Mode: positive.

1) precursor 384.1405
# MAJOR
104.107 [C5H14NO+] / 184.073 [C5H15NO4P+]
# MODERATE
86.096 [C5H12N+] / 125.000 [C2H6O4P+] / 134.027 / 136.062 / 384.141 [C14H27NO9P+ precursor]
# MINOR
60.081 / 61.054 / 99.043 / 127.039 / 185.077 / 201.076 / 206.091 / 221.787 / 366.132
Assignment: A weak lead: LPC 6:2;O2, C14H26NO9P, [M+H]+. tR 25 s.

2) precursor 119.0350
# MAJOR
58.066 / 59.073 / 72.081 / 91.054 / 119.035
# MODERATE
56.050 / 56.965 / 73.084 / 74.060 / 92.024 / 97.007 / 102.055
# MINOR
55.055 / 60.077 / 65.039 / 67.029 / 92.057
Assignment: The ion is C5H3N4+. This ion alone may not settle the call. tR 20 s.

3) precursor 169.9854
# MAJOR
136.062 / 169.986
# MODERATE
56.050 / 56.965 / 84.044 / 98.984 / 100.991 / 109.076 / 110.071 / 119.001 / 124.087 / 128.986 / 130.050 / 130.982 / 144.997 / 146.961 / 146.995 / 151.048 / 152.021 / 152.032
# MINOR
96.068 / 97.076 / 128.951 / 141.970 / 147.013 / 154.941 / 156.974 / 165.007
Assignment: Reads as inorganic or metal-containing ion. This scan alone may not settle the call. tR 18 s.

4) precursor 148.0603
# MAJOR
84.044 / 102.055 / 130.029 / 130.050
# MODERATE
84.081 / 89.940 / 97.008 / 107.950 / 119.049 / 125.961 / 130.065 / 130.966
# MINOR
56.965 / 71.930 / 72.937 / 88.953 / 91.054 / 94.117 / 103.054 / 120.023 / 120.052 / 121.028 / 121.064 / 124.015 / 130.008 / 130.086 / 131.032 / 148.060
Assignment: Likely glutamic acid, NC(CCC(=O)O)C(=O)O (C5H9NO4, [M+H]+). tR 25 s.

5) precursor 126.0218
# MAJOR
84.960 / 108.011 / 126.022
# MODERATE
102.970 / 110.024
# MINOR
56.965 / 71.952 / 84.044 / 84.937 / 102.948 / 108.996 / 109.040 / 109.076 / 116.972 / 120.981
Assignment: Taurine, NCCS(=O)(=O)O; C2H7NO3S, [M+H]+. No standard was run. tR 28 s.

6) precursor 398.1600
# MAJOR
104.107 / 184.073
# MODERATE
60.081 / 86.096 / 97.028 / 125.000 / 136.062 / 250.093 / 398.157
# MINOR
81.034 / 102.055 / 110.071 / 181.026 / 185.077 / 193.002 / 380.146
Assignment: Low-mass fragments fit 136.062 C5H6N5+, 104.107 C5H14NO+, 97.028 C5H5O2+, 86.096 C5H12N+, 60.081 C3H10N+. tR 24 s.

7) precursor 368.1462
# MAJOR
104.107 [C5H14NO+] / 184.073 [C5H15NO4P+ loss of C9H12O4]
# MODERATE
86.096 [C5H12N+] / 111.044 [C6H7O2+] / 125.000 [C2H6O4P+] / 185.080 / 236.970 / 368.146 [C14H27NO8P+ precursor]
# MINOR
60.081 / 83.049 / 192.981 / 208.975 / 224.971
Assignment: Ion formula probably C14H27NO8P+. This ion alone may not settle the call. tR 25 s.

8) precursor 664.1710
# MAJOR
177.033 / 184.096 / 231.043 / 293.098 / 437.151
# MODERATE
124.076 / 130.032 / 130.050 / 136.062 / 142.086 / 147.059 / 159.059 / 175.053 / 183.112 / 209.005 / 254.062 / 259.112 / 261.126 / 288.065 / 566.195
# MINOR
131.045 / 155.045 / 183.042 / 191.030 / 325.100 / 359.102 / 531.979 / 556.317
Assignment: Precursor loses H3PO4 to 566.195. Low-mass fragments fit 142.086 C7H12NO2+, 136.062 C5H6N5+, 130.050 C5H8NO3+, 124.076 C7H10NO+. tR 30 s.

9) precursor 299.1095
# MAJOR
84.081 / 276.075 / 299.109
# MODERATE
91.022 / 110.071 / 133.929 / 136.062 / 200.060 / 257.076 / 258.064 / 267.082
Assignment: Low-mass fragments fit 136.062 C5H6N5+, 110.071 C5H8N3+, 84.081 C5H10N+. tR 30 s.

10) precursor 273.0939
# MAJOR
255.083 [C10H16NaO6+ loss of H2O] / 273.094 [C10H18NaO7+ precursor]
# MODERATE
85.028 [C4H5O2+ loss of C6H13NaO5]
# MINOR
65.976 / 70.065 / 75.063 / 76.924 / 77.960 / 113.060 [C6H9O2+ loss of C4H9NaO5] / 123.934 / 154.941 / 215.091 [C10H15O5+ loss of H3NaO2] / 232.929 / 250.937 / 254.083
Assignment: Ion formula probably C10H18NaO7+. This ion alone may not settle the call. tR 29 s.

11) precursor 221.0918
# MAJOR
158.060 [C10H8NO+ loss of CH5NO2] / 175.087 [C10H11N2O+ loss of CH2O2]
# MODERATE
130.065 [C9H8N+ loss of C2H5NO3] / 132.044 [C8H6NO+ loss of C3H7NO2] / 157.076 [C10H9N2+ loss of CH2O2 + H2O] / 176.090 / 221.092 [C11H13N2O3+ precursor]
# MINOR
56.965 / 84.960 / 90.055 / 94.065 / 176.070 / 186.056 / 193.002 / 197.950 / 204.065 / 215.962
Assignment: [M+H]+ of C11H12N2O3; best candidate, uncertain: Oxindolylalanine, NC(CC1C(=O)Nc2ccccc21)C(=O)O. Likely class: Indoles and derivatives. tR 29 s.
Structure candidates for C11H12N2O3 [M+H]+, most likely first: Oxindolylalanine, NC(CC1C(=O)Nc2ccccc21)C(=O)O (0.64); O=C(O)C1CC2c3ccccc3NOC2N1 (0.04); 2-(3-amino-2-oxo-3,4-dihydro-1H-quinolin-4-yl)acetic acid, NC1C(=O)Nc2ccccc2C1CC(=O)O (0.04); O=C(O)C1CC2(O)c3ccccc3NC2N1 (0.03); other (0.25)

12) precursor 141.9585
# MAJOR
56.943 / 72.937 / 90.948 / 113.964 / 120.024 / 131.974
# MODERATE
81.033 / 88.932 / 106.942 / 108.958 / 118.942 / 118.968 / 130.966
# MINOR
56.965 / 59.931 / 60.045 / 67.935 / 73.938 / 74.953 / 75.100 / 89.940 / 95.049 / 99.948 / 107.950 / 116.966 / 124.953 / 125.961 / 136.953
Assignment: Reads as inorganic or metal-containing ion. tR 29 s.

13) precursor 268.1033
# MAJOR
136.062 [C5H6N5+ protonated adenine] / 137.046 [C5H5N4O+ loss of C5H9NO3]
# MODERATE
268.103 [C10H14N5O4+ precursor]
# MINOR
57.034 / 85.028 / 133.049
Assignment: Likely Adenosine, Nc1ncnc2c1ncn2C1OC(CO)C(O)C1O (C10H13N5O4, [M+H]+). Likely class: Purine nucleosides. tR 21 s.
Structure candidates for C10H13N5O4 [M+H]+, most likely first: Adenosine, Nc1ncnc2c1ncn2C1OC(CO)C(O)C1O (0.83); other (0.17)

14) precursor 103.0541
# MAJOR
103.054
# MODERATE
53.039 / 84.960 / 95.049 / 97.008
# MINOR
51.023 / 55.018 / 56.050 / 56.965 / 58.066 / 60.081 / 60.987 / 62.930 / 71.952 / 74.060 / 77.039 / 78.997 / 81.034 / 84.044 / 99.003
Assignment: The ion is C8H7+. This scan alone may not settle the call. tR 30 s.

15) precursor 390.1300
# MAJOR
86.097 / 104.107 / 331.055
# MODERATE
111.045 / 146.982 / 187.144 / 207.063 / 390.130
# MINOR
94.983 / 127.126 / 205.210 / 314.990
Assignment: Low-mass fragments fit 104.107 C5H14NO+, 86.097 C5H12N+. tR 27 s.

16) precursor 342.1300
# MAJOR
104.107 [C5H14NO+] / 184.073 [C5H15NO4P+ loss of C7H10O4]
# MODERATE
60.081 [C3H10N+] / 85.028 [C4H5O2+] / 86.096 [C5H12N+] / 125.000 [C2H6O4P+] / 342.131 [C12H25NO8P+ precursor]
# MINOR
70.065 / 105.110 / 127.038 / 159.066 [C7H11O4+ loss of C5H14NO4P] / 185.077 / 201.075 / 324.120
Assignment: C12H25NO8P+; most likely C12H24NO8P as [M+H]+. No structure assigned. Likely class: Glycerophospholipids. tR 20 s.
Structure candidates, most likely first: CC(=O)OCC(COP(=O)([O-])OCC[N+](C)(C)C)OC(C)=O as [M+H]+ (0.48); CC(=O)OC(C)C(=O)OCCOP(=O)(O)OCC[N+](C)(C)C as [M+H]+ (0.06); other (0.46)

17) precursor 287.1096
# MAJOR
255.083 [C10H16NaO6+ loss of CH4O] / 287.109 [C11H20NaO7+ precursor]
# MODERATE
82.026 / 84.019 / 84.886 / 104.891 / 159.076 / 163.039 [C9H7O3+ loss of C2H13NaO4] / 205.062 / 215.030 / 269.098 [C11H18NaO6+ loss of H2O]
# MINOR
53.069
Assignment: Ion formula probably C11H20NaO7+. tR 30 s.

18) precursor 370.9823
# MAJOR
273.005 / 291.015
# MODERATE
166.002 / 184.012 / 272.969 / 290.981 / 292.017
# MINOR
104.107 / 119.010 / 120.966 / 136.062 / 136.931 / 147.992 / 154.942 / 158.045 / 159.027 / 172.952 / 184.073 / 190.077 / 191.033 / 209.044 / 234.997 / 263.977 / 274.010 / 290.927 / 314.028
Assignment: Reads as inorganic or metal-containing ion. This scan alone may not settle the call. tR 19 s.

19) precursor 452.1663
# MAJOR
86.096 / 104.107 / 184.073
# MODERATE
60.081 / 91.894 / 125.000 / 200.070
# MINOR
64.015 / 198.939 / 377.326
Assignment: Low-mass fragments fit 104.107 C5H14NO+, 86.096 C5H12N+, 60.081 C3H10N+. Formula candidates: C18H31NO10P+, score 0.25; C23H27NNaO7+, score 0.14. tR 30 s.

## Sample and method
Organism or sample type: Mus musculus
Mass spectrometer: Q Exactive
Preparation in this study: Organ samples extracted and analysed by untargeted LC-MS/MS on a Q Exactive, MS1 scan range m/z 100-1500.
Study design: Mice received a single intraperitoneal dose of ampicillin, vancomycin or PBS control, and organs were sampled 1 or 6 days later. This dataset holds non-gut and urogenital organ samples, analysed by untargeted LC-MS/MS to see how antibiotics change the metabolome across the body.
Sample metadata: sex: female; material: heart
Dataset: ABX 3D Mouse Plates 22-28
Tags: 3DMouse
